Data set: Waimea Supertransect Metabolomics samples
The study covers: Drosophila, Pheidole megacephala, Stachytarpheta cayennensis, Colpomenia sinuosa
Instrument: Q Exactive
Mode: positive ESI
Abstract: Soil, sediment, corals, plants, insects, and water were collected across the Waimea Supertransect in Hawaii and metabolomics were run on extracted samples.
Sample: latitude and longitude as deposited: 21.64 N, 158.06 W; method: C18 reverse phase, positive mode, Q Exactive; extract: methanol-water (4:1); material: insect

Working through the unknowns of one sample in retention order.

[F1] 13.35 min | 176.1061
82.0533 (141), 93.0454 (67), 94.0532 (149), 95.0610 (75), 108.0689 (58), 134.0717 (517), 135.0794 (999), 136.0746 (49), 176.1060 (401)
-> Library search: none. Formula: undetermined. Fragments with one fitting formula: 134.0717 C7H8N3+.

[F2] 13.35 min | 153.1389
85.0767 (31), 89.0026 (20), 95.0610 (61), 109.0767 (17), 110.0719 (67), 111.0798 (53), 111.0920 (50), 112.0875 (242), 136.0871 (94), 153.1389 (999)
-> Ion formula probably C9H17N2+. The call may need more than this one scan.

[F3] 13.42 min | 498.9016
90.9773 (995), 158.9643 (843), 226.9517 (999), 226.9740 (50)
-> Reads as salt cluster ion (C7H3O10F6Na6+). (p = 0.96)

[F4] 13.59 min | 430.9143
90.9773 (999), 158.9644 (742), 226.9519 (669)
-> Reads as salt cluster ion (C6H6O12Na7+). (p = 0.84)

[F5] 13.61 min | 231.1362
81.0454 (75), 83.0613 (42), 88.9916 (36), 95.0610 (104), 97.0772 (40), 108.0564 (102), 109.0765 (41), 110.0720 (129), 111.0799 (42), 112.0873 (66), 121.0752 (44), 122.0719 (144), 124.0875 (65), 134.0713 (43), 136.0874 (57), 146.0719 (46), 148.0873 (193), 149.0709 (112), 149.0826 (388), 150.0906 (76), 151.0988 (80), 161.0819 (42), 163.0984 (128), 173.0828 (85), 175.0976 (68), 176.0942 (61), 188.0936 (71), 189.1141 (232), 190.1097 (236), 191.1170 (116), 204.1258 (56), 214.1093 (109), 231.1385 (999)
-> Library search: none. Ranked ion formulas (unconfirmed): C11H15N6+ (91% of fragment height). If C11H15N6+: assigned ions: 214.1093 C11H12N5+, 204.1258 C10H14N5+, 190.1097 C9H12N5+, 189.1141 C10H13N4+, 188.0936 C9H10N5+, 176.0942 C8H10N5+, 173.0828 C9H9N4+, 163.0984 C8H11N4+, 151.0988 C7H11N4+, 149.0826 C7H9N4+, 148.0873 C8H10N3+, 146.0719 C8H8N3+, 136.0874 C7H10N3+, 134.0713 C7H8N3+, 124.0875 C6H10N3+, 122.0719 C6H8N3+, 112.0873 C5H10N3+, 110.0720 C5H8N3+, 109.0765 C6H9N2+, 108.0564 C5H6N3+, 97.0772 C5H9N2+, 95.0610 C5H7N2+, 83.0613 C4H7N2+, 81.0454 C4H5N2+. Losses from the precursor: NH3 to 214.1093, HCN to 204.1258.

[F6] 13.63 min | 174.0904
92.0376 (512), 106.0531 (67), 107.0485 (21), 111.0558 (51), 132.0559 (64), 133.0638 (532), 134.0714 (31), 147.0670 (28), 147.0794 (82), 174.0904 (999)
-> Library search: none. Formula: undetermined. Losses from the precursor: HCN to 147.0794. Fragments with one fitting formula: 147.0670 C7H7N4+, 132.0559 C7H6N3+.

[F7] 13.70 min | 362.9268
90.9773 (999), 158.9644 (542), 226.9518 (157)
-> Reads as salt cluster ion (C5H5O10Na6+). (p = 0.94)

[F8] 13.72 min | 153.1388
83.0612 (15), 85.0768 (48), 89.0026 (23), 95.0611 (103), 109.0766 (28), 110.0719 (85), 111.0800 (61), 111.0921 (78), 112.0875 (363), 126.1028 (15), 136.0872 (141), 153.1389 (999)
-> Composition C9H17N2+; not identified further. This scan alone may not settle the call.

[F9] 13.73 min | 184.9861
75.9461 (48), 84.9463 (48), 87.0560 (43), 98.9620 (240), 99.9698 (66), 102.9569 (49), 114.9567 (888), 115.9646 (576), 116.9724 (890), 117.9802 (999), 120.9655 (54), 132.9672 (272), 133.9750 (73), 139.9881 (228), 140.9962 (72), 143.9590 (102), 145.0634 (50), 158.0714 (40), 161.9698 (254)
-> Likely inorganic or metal-containing ion. (p = 0.80)

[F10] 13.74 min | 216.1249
81.0454 (43, C4H5N2+), 83.0611 (47, C4H7N2+), 87.0595 (25), 93.0455 (45, C5H5N2+), 95.0609 (71, C5H7N2+), 97.0766 (70, C5H9N2+), 104.9182 (24), 107.0609 (106, C6H7N2+), 121.0644 (23), 121.0763 (48, C7H9N2+ (C4H5N3 lost)), 122.0718 (73, C6H8N3+ (C5H6N2 lost)), 131.8412 (31), 132.0559 (31, C7H6N3+ (C4H8N2 lost)), 133.0763 (32, C8H9N2+ (C3H5N3 lost)), 134.0714 (329, C7H8N3+ (C4H6N2 lost)), 135.0669 (31, C6H7N4+ (C5H7N lost)), 135.0789 (33), 136.0871 (44, C7H10N3+ (C4H4N2 lost)), 148.0873 (115, C8H10N3+ (C3H4N2 lost)), 158.0714 (61, C9H8N3+ (C2H6N2 lost)), 161.0829 (36, C8H9N4+ (C3H5N lost)), 163.0983 (70, C8H11N4+ (C3H3N lost)), 170.0601 (24), 172.0867 (25), 173.0833 (48, C9H9N4+ (C2H5N lost)), 174.1029 (39, C10H12N3+ (CH2N2 lost)), 175.0605 (37), 175.0973 (408), 176.1060 (169, C9H12N4+•), 189.1137 (92, C10H13N4+ (HCN lost)), 199.0981 (72, C11H11N4+ (NH3 lost)), 216.1251 (999, precursor)
-> Composition C11H14N5+; not identified further. (p = 1.00)

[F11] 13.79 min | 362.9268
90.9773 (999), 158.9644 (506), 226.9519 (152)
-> Reads as salt cluster ion (C5H5O10Na6+). (p = 0.94)

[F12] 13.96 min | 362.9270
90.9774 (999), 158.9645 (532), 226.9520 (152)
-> Reads as salt cluster ion (C5H5O10Na6+). (p = 0.94)

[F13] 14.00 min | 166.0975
83.0611 (75, C4H7N2+ (C4H5NO lost)), 124.0874 (999, C6H10N3+ (C2H2O lost)), 125.0715 (93, C6H9N2O+ (C2H3N lost)), 125.0826 (433), 148.0869 (46, C8H10N3+ (H2O lost)), 149.0824 (111), 166.0974 (454, precursor)
-> C8H12N3O+; most likely C8H11N3O as [M+H]+. No structure assigned. (p = 0.88).
Possible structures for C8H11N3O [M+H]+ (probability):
  N-(2,5-dimethylpyrimidin-4-yl)acetamide, CC(=O)Nc1nc(C)ncc1C (in silico) (9%)
  CC(=O)Nc1cnc(C)nc1C (in silico) (4%)
  CC(=O)Nc1nc(C)cnc1C (in silico) (4%)
  other (83%)

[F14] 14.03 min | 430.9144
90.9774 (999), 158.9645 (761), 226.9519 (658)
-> Reads as salt cluster ion (C6H6O12Na7+). (p = 0.84)

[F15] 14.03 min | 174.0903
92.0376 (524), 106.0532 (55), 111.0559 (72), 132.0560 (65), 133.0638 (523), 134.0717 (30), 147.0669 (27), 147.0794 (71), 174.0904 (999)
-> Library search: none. Formula: undetermined. Losses from the precursor: HCN to 147.0794. Fragments with one fitting formula: 147.0669 C7H7N4+, 134.0717 C7H8N3+, 132.0560 C7H6N3+.

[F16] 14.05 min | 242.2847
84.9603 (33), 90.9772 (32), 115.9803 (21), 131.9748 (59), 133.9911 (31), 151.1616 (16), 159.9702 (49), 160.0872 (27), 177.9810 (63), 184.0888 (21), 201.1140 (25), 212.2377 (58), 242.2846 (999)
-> Ion formula probably C16H36N+. This scan alone may not settle the call.
